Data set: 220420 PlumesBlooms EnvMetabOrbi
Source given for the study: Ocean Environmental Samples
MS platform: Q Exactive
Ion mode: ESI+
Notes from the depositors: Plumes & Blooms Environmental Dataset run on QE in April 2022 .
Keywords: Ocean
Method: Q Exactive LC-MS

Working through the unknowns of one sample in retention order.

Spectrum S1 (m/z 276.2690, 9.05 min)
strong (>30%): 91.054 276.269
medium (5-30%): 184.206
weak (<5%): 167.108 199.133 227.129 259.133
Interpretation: Tentatively Benzyl-dimethyl-decylammonium, CCCCCCCCCC[N+](C)(C)Cc1ccccc1 or a related isomer (C19H34N, [M]+). (p = 0.62).
Possible structures (probability): Benzyl-dimethyl-decylammonium, CCCCCCCCCC[N+](C)(C)Cc1ccccc1 as [M]+ 0.45 | N-benzyldodecan-1-amine, CCCCCCCCCCCCNCc1ccccc1 as [M+H]+ 0.03 | none of these 0.52
Peak assignments: 276.269 = precursor | 184.206 = C12H26N+ loss of C7H8 | 91.054 = C7H7+

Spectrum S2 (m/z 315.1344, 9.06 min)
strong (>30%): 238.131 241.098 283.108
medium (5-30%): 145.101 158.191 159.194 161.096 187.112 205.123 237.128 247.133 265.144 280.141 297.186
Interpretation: Ion C17H19N2O4+, likely [M+H]+ of C17H18N2O4; structure open. (p = 0.88).
Peak assignments: 283.108 = C16H15N2O3+ loss of CH4O | 247.133 = C15H19O3+ loss of C2N2O | 241.098 = C14H13N2O2+ loss of C3H6O2 | 205.123 = C13H17O2+ | 187.112 = C13H15O+ | 161.096 = C11H13O+ | 145.101 = C11H13+

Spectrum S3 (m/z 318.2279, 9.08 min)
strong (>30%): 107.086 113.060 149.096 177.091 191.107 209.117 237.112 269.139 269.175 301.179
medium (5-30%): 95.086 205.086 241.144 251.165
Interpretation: Ion C16H32NO5+, likely [M+NH4]+ of C16H28O5; structure open. (p = 0.84).
Peak assignments: 269.175 = C15H25O4+ loss of CH7NO | 251.165 = C15H23O3+ loss of CH9NO2 | 241.144 = C13H21O4+ loss of C3H11NO | 149.096 = C10H13O+ | 113.060 = C6H9O2+ | 107.086 = C8H11+ | 95.086 = C7H11+

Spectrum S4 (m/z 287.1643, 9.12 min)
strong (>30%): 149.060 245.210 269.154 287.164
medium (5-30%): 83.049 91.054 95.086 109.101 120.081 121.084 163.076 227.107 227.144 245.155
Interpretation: Losses from the precursor: H2O to 269.154, C2H2O to 245.155, C2H4O2 to 227.144. By mass alone: 120.081 C8H10N+, 109.101 C8H13+, 95.086 C7H11+, 91.054 C7H7+, 83.049 C5H7O+.

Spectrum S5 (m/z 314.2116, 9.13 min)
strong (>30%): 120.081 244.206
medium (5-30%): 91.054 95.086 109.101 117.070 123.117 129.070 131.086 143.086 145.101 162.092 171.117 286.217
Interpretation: Tentative composition C20H28NO2+. (p = 0.79).
Peak assignments: 286.217 = C19H28NO+ loss of CO | 244.206 = C17H26N+ loss of C3H2O2 | 171.117 = C13H15+ | 162.092 = C10H12NO+ | 145.101 = C11H13+ | 143.086 = C11H11+ | 131.086 = C10H11+ | 129.070 = C10H9+ | 123.117 = C9H15+ | 120.081 = C8H10N+ | 117.070 = C9H9+ | 109.101 = C8H13+ | 95.086 = C7H11+ | 91.054 = C7H7+

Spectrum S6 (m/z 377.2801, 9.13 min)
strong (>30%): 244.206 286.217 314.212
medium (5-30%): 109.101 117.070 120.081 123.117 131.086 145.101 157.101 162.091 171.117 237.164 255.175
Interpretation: Tentative composition C22H37N2O3+. (p = 0.81).
Peak assignments: 314.212 = C20H28NO2+ loss of C2H9NO | 286.217 = C19H28NO+ loss of C3H9NO2 | 244.206 = C17H26N+ | 171.117 = C13H15+ | 162.091 = C10H12NO+ | 157.101 = C12H13+ | 145.101 = C11H13+ | 131.086 = C10H11+ | 123.117 = C9H15+ | 120.081 = C8H10N+ | 117.070 = C9H9+ | 109.101 = C8H13+

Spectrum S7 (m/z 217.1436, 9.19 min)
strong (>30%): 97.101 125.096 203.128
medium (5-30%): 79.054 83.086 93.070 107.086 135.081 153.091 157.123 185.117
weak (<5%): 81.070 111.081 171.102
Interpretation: Likely Dimethyl azelate, COC(=O)CCCCCCCC(=O)OC (C11H20O4, [M+H]+). (p = 0.71).
Possible structures for C11H20O4 [M+H]+ (probability): Dimethyl azelate, COC(=O)CCCCCCCC(=O)OC 0.71 | 10-Methoxy-10-oxodecanoic acid, COC(=O)CCCCCCCCC(=O)O 0.04 | none of these 0.25
Peak assignments: 203.128 = C10H19O4+ loss of CH2 | 185.117 = C10H17O3+ loss of CH4O | 171.102 = C9H15O3+ loss of C2H6O | 157.123 = C9H17O2+ from *CCCCCCCC(=O)OC | 153.091 = C9H13O2+ loss of C2H8O2 | 135.081 = C9H11O+ loss of C2H10O3 | 125.096 = C8H13O+ loss of C3H8O3 | 107.086 = C8H11+ | 97.101 = C7H13+ | 93.070 = C7H9+ | 83.086 = C6H11+ | 81.070 = C6H9+ | 79.054 = C6H7+

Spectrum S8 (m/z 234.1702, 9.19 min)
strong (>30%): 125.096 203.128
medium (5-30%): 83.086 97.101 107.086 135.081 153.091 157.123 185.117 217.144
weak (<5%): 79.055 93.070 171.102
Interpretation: Tentatively Dimethyl azelate, COC(=O)CCCCCCCC(=O)OC (C11H20O4, [M+NH4]+). (p = 0.52).
Possible structures for C11H20O4 [M+NH4]+ (probability): Dimethyl azelate, COC(=O)CCCCCCCC(=O)OC 0.52 | 10-Methoxy-10-oxodecanoic acid, COC(=O)CCCCCCCCC(=O)O 0.06 | none of these 0.42
Peak assignments: 217.144 = C11H21O4+ loss of NH3 | 203.128 = C10H19O4+ loss of CH5N | 185.117 = C10H17O3+ loss of CH7NO | 157.123 = C9H17O2+ loss of C2H7NO2 | 153.091 = C9H13O2+ loss of C2H11NO2 | 135.081 = C9H11O+ loss of C2H13NO3 | 125.096 = C8H13O+ | 107.086 = C8H11+ | 97.101 = C7H13+ | 83.086 = C6H11+

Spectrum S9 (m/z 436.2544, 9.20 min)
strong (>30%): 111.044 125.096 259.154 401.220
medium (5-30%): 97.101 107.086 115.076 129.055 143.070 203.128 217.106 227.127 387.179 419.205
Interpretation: Ion C20H38NO9+, likely [M+NH4]+ of C20H34O9; structure open. (p = 0.98).
Peak assignments: 259.154 = C13H23O5+ | 203.128 = C10H19O4+ | 143.070 = C7H11O3+ | 129.055 = C6H9O3+ | 125.096 = C8H13O+ | 115.076 = C6H11O2+ | 111.044 = C6H7O2+ | 107.086 = C8H11+ | 97.101 = C7H13+

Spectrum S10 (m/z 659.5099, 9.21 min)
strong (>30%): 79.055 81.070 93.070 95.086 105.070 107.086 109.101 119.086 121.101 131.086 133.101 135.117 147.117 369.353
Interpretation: Tentative formulas, best first: C37H71O9+ (score 0.79, explains 91%). Top candidate: [M+H]+ of C37H70O9. Assuming C37H71O9+: assigned ions: 147.117 C11H15+, 135.117 C10H15+, 133.101 C10H13+, 131.086 C10H11+, 121.101 C9H13+, 119.086 C9H11+, 109.101 C8H13+, 107.086 C8H11+, 105.070 C8H9+, 95.086 C7H11+, 93.070 C7H9+, 81.070 C6H9+, 79.055 C6H7+.

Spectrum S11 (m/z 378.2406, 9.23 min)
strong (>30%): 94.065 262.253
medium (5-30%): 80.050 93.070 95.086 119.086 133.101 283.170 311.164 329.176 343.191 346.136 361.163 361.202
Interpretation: The ion is C18H37NO5P+.

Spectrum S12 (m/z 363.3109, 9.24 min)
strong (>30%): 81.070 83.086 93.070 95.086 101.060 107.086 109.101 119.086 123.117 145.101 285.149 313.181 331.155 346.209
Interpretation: Tentative composition C20H43O5+. The call may need more than this one scan. (p = 0.59).
Possible structures for C20H42O5 [M+H]+ (probability): 3,6,9,12-Tetraoxatetracosan-1-ol, CCCCCCCCCCCCOCCOCCOCCOCCO 0.37 | none of these 0.63
Peak assignments: 145.101 = C11H13+ | 123.117 = C9H15+ | 119.086 = C9H11+ | 109.101 = C8H13+ | 107.086 = C8H11+ | 101.060 = C5H9O2+ | 95.086 = C7H11+ | 93.070 = C7H9+ | 83.086 = C6H11+ | 81.070 = C6H9+

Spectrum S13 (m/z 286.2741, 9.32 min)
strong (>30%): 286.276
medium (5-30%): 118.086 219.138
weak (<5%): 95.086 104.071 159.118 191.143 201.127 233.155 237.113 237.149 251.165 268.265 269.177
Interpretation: Ion C17H36NO2+, likely [M+H]+ of C17H35NO2; structure open.

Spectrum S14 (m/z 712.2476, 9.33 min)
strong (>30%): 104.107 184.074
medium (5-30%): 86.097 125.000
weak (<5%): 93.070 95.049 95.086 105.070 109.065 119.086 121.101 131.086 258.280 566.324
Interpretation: By mass alone: 104.107 C5H14NO+, 86.097 C5H12N+.

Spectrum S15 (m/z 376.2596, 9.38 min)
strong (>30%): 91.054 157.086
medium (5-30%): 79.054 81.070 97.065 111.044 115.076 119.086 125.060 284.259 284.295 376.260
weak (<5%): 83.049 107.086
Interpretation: Tentative formulas, best first: C21H34N3O3+ (score 0.62, explains 84%). Top candidate: [M+H]+ of C21H33N3O3. Assuming C21H34N3O3+: fragment formulas: 157.086 C8H13O3+, 125.060 C7H9O2+, 119.086 C9H11+, 115.076 C6H11O2+, 111.044 C6H7O2+, 107.086 C8H11+, 97.065 C6H9O+, 91.054 C7H7+, 83.049 C5H7O+, 81.070 C6H9+, 79.054 C6H7+.

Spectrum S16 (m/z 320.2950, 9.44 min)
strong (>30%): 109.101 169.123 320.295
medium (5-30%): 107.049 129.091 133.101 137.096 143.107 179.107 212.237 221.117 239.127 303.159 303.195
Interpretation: Tentative composition C21H38NO+.

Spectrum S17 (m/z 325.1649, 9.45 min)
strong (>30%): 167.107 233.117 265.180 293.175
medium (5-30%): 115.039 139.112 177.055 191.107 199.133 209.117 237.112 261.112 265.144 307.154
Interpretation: Ion C17H25O6+, likely [M+H]+ of C17H24O6; structure open. (p = 0.83).
Peak assignments: 307.154 = C17H23O5+ loss of H2O | 265.144 = C15H21O4+ loss of C2H4O2 | 261.112 = C15H17O4+ loss of C2H8O2 | 237.112 = C13H17O4+ loss of C4H8O2 | 233.117 = C14H17O3+ loss of C3H8O3 | 209.117 = C12H17O3+ | 199.133 = C11H19O3+ | 191.107 = C12H15O2+ | 177.055 = C10H9O3+ | 167.107 = C10H15O2+ | 139.112 = C9H15O+ | 115.039 = C5H7O3+

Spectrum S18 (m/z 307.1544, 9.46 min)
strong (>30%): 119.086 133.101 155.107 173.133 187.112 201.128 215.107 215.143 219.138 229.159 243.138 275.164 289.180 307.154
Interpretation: Ion C17H23O5+, likely [M+H]+ of C17H22O5; structure open. (p = 0.83).
Peak assignments: 307.154 = precursor | 243.138 = C16H19O2+ loss of CH2O2 + H2O | 229.159 = C16H21O+ loss of CH2O4 | 219.138 = C14H19O2+ loss of C3H4O3 | 215.143 = C15H19O+ loss of C2H4O4 | 215.107 = C14H15O2+ loss of C3H8O3 | 201.128 = C14H17O+ | 187.112 = C13H15O+ | 173.133 = C13H17+ | 155.107 = C9H15O2+ | 133.101 = C10H13+ | 119.086 = C9H11+

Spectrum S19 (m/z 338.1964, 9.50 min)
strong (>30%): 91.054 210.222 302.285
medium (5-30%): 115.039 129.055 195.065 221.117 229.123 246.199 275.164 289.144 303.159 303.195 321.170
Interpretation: Ion C18H28NO5+, likely [M+NH4]+ of C18H24O5; structure open. (p = 0.93).
Peak assignments: 321.170 = C18H25O5+ loss of NH3 | 303.159 = C18H23O4+ loss of H2O + NH3 | 289.144 = C17H21O4+ loss of CH7NO | 275.164 = C17H23O3+ loss of CH5NO2 | 246.199 = C17H26O+• | 229.123 = C15H17O2+ | 221.117 = C13H17O3+ | 195.065 = C10H11O4+ | 129.055 = C6H9O3+ | 115.039 = C5H7O3+ | 91.054 = C7H7+

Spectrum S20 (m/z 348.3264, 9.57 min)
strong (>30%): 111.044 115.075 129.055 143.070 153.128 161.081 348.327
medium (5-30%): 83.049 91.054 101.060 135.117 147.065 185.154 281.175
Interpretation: Tentative composition C23H42NO+. This scan alone may not settle the call. Some main peaks are unassigned, so the spectrum may be mixed.

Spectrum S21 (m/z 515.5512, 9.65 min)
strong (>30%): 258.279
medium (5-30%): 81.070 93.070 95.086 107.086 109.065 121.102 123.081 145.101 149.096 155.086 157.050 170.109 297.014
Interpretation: The ion at 258.279 would be the monomer if this is a proton-bound dimer. By mass alone: 157.050 C7H9O4+, 155.086 C12H11+, 149.096 C10H13O+, 145.101 C11H13+, 123.081 C8H11O+, 121.102 C9H13+, 109.065 C7H9O+, 107.086 C8H11+, 95.086 C7H11+, 93.070 C7H9+, 81.070 C6H9+.

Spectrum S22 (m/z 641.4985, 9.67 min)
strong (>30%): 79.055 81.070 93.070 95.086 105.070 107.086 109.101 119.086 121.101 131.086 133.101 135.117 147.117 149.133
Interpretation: Ion C37H69O8+, likely [M+H]+ of C37H68O8; structure open. (p = 0.89).
Peak assignments: 149.133 = C11H17+ | 147.117 = C11H15+ | 135.117 = C10H15+ | 133.101 = C10H13+ | 131.086 = C10H11+ | 121.101 = C9H13+ | 119.086 = C9H11+ | 109.101 = C8H13+ | 107.086 = C8H11+ | 105.070 = C8H9+ | 95.086 = C7H11+ | 93.070 = C7H9+ | 81.070 = C6H9+ | 79.055 = C6H7+

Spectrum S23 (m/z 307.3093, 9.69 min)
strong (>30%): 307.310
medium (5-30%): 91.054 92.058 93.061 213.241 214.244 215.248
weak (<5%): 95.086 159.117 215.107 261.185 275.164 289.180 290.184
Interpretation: By mass alone: 95.086 C7H11+, 91.054 C7H7+.

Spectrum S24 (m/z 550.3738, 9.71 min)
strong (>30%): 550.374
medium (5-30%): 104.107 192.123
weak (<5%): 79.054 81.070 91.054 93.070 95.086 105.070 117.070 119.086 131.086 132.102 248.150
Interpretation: Tentative composition C31H52NO7+. (p = 0.76).
Peak assignments: 550.374 = precursor | 248.150 = C11H22NO5+ | 192.123 = C8H18NO4+ | 132.102 = C6H14NO2+ | 131.086 = C10H11+ | 119.086 = C9H11+ | 117.070 = C9H9+ | 105.070 = C8H9+ | 104.107 = C5H14NO+ | 95.086 = C7H11+ | 93.070 = C7H9+ | 91.054 = C7H7+ | 81.070 = C6H9+ | 79.054 = C6H7+

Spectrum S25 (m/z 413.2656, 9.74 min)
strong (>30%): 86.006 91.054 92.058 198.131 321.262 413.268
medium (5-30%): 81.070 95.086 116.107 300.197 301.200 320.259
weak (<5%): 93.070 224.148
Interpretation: By mass alone: 116.107 C6H14NO+, 95.086 C7H11+, 91.054 C7H7+, 81.070 C6H9+.

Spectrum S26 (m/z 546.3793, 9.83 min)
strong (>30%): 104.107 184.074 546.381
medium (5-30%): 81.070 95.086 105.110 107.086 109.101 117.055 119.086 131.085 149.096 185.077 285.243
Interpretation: Tentative formulas, best first: C32H52NO6+ (score 0.89, explains 90%). Assuming C32H52NO6+: peaks explained: 285.243 C17H33O3+, 149.096 C10H13O+, 131.085 C10H11+, 119.086 C9H11+, 117.055 C5H9O3+, 109.101 C8H13+, 107.086 C8H11+, 95.086 C7H11+, 81.070 C6H9+.

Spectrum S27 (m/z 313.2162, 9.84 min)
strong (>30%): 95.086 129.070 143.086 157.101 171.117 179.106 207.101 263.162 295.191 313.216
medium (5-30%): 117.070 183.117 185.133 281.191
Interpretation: The ion is C21H29O2+. This scan alone may not settle the call. (p = 0.98).
Peak assignments: 313.216 = precursor | 281.191 = C20H25O+ loss of CH4O | 185.133 = C14H17+ | 183.117 = C14H15+ | 179.106 = C11H15O2+ | 171.117 = C13H15+ | 157.101 = C12H13+ | 143.086 = C11H11+ | 129.070 = C10H9+ | 117.070 = C9H9+ | 95.086 = C7H11+

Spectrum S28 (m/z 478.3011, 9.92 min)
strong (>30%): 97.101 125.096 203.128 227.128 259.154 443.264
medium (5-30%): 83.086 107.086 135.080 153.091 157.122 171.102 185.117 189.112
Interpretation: Tentative composition C23H44NO9+.
Peak assignments: 443.264 = C23H39O8+ loss of H2O + NH3 | 259.154 = C13H23O5+ | 227.128 = C12H19O4+ | 203.128 = C10H19O4+ | 189.112 = C9H17O4+ | 185.117 = C10H17O3+ | 171.102 = C9H15O3+ | 157.122 = C9H17O2+ | 153.091 = C9H13O2+ | 135.080 = C9H11O+ | 125.096 = C8H13O+ | 107.086 = C8H11+ | 97.101 = C7H13+ | 83.086 = C6H11+

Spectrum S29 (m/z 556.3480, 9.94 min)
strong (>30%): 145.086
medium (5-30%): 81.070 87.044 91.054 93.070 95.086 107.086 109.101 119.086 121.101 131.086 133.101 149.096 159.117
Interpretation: Ion C29H50NO9+, likely [M+NH4]+ of C29H46O9; structure open. (p = 0.89).
Peak assignments: 159.117 = C12H15+ | 149.096 = C10H13O+ | 145.086 = C7H13O3+ | 133.101 = C10H13+ | 131.086 = C10H11+ | 121.101 = C9H13+ | 119.086 = C9H11+ | 109.101 = C8H13+ | 107.086 = C8H11+ | 95.086 = C7H11+ | 93.070 = C7H9+ | 91.054 = C7H7+ | 87.044 = C4H7O2+ | 81.070 = C6H9+
